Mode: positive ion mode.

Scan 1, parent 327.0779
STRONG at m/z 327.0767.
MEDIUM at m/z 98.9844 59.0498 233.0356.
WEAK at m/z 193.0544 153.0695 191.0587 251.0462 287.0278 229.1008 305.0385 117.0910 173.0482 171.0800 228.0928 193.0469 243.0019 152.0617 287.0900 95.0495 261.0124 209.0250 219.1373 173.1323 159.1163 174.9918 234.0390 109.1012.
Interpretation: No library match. No formula scored well. By mass alone: 117.0910 C6H13O2+, 95.0495 C6H7O+. Observed at 29.4 min.

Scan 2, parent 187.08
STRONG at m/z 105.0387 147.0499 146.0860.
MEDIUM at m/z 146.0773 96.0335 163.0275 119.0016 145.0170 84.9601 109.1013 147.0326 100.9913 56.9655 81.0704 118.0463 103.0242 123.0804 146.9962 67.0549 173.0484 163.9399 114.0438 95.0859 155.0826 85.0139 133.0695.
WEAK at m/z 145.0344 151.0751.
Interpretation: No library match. No formula scored well. By mass alone: 123.0804 C8H11O+, 109.1013 C8H13+, 95.0859 C7H11+. Observed at 29.5 min.

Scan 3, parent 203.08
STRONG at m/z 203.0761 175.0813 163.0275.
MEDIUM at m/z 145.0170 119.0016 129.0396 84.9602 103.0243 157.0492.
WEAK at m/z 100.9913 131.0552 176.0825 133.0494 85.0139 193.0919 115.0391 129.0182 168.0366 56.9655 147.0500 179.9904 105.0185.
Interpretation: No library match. No formula scored well. By mass alone: 157.0492 C7H9O4+, 133.0494 C5H9O4+, 129.0182 C5H5O4+. Observed at 29.5 min.

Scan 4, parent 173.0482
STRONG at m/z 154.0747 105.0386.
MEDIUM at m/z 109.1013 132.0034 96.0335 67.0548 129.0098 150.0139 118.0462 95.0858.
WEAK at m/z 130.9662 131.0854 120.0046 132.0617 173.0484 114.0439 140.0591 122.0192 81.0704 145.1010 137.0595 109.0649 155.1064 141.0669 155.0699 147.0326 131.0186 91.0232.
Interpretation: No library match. No formula scored well. By mass alone: 109.0649 C7H9O+. Observed at 29.5 min.

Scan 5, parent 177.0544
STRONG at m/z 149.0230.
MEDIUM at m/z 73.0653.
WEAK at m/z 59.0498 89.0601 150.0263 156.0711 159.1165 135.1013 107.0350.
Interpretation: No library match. No formula scored well. By mass alone: 89.0601 C4H9O2+. Observed at 29.6 min.

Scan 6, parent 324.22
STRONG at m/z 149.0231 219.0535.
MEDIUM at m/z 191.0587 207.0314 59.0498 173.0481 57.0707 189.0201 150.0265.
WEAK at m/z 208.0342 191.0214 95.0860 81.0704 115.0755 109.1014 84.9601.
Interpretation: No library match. No formula scored well. By mass alone: 115.0755 C6H11O2+, 109.1014 C8H13+. Observed at 29.6 min.

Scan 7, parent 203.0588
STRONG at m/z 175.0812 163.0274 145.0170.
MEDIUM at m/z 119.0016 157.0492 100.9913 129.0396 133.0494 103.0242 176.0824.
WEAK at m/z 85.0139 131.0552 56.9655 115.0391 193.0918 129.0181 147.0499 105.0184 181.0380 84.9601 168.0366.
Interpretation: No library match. No formula scored well. Observed at 29.6 min.

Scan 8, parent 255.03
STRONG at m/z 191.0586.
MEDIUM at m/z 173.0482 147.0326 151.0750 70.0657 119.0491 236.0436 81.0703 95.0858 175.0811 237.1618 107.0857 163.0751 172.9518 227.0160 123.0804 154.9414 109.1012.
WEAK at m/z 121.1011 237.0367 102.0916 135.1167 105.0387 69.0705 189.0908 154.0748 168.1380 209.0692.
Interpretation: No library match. No formula scored well. Observed at 29.7 min.

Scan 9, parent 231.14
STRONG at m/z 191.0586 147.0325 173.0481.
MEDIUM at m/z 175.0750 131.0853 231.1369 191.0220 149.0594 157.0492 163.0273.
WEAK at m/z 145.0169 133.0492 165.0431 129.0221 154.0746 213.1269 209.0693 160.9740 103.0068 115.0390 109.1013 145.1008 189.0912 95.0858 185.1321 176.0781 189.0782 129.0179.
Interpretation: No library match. No formula scored well. By mass alone: 109.1013 C8H13+. Observed at 29.7 min.

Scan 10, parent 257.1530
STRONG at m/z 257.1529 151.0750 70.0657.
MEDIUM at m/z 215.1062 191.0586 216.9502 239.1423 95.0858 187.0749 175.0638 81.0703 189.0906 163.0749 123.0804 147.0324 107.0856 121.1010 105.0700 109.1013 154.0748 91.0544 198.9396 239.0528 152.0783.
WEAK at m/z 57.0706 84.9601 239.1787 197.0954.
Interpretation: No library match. No formula scored well. By mass alone: 123.0804 C8H11O+, 121.1010 C9H13+, 109.1013 C8H13+, 107.0856 C8H11+, 105.0700 C8H9+, 95.0858 C7H11+, 91.0544 C7H7+. Observed at 29.7 min.

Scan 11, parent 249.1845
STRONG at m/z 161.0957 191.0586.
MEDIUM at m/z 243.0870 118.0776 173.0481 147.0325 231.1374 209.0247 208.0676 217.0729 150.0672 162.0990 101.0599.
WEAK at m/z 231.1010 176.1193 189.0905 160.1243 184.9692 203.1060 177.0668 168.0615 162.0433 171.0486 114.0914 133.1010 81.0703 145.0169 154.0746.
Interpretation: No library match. No formula scored well. By mass alone: 161.0957 C11H13O+, 101.0599 C5H9O2+. Observed at 29.8 min.

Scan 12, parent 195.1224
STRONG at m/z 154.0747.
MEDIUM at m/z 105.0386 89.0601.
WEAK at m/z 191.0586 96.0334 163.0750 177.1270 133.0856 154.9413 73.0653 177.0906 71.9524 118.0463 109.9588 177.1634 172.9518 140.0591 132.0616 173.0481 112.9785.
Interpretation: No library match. No formula scored well. By mass alone: 133.0856 C6H13O3+, 89.0601 C4H9O2+. Observed at 29.8 min.

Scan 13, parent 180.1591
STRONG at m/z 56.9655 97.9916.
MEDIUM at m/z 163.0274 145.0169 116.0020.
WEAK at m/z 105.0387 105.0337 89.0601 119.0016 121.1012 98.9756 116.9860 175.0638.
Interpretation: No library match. No formula scored well. Observed at 29.8 min.

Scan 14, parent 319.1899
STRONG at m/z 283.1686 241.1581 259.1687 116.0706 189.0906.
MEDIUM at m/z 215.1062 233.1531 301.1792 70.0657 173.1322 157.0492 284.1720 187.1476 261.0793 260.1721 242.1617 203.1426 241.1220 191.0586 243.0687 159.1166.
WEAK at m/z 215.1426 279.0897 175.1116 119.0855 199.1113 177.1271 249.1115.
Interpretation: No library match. No formula scored well. By mass alone: 173.1322 C13H17+, 159.1166 C12H15+, 157.0492 C7H9O4+, 119.0855 C9H11+, 116.0706 C5H10NO2+. Observed at 29.9 min.

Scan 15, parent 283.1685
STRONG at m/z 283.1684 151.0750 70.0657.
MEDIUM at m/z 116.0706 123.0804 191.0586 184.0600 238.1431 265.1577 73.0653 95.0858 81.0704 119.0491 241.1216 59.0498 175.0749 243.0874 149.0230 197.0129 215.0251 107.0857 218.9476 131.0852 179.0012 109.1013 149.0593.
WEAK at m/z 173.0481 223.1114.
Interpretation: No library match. No formula scored well. By mass alone: 131.0852 C10H11+, 123.0804 C8H11O+, 109.1013 C8H13+, 107.0857 C8H11+, 95.0858 C7H11+. Observed at 29.9 min.

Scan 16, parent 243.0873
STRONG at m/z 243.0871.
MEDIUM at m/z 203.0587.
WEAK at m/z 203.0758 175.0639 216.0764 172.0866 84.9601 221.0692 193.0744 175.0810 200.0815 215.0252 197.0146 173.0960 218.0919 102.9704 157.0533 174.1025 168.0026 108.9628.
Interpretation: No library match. No formula scored well. By mass alone: 172.0866 C10H10N3+. Observed at 30.0 min.

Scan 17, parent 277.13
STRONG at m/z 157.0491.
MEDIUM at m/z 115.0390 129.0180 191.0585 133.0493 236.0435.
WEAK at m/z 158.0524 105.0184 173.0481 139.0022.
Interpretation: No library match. No formula scored well. By mass alone: 115.0390 C5H7O3+, 105.0184 C3H5O4+. Observed at 30.0 min.

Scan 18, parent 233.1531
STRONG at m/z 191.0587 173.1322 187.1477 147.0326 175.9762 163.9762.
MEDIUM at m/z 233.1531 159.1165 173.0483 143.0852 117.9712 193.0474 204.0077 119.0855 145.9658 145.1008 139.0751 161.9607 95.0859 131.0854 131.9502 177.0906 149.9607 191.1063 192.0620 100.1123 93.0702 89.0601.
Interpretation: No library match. No formula scored well. By mass alone: 173.1322 C13H17+, 159.1165 C12H15+, 145.1008 C11H13+, 143.0852 C11H11+, 139.0751 C8H11O2+, 131.0854 C10H11+, 119.0855 C9H11+, 100.1123 C6H14N+, 95.0859 C7H11+, 93.0702 C7H9+, 89.0601 C4H9O2+. Observed at 30.0 min.

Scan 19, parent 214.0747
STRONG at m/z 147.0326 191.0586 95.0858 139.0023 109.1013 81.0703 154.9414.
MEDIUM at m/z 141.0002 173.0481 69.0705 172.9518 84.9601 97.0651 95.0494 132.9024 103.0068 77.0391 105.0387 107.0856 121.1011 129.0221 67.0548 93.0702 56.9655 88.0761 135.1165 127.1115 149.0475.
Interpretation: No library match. No formula scored well. By mass alone: 135.1165 C10H15+, 109.1013 C8H13+, 107.0856 C8H11+, 97.0651 C6H9O+, 95.0858 C7H11+, 95.0494 C6H7O+, 93.0702 C7H9+. Observed at 30.1 min.

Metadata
Source: Aspergillus wentii
Instrument: Q Exactive
Study: FAC-MS A terreus
Repository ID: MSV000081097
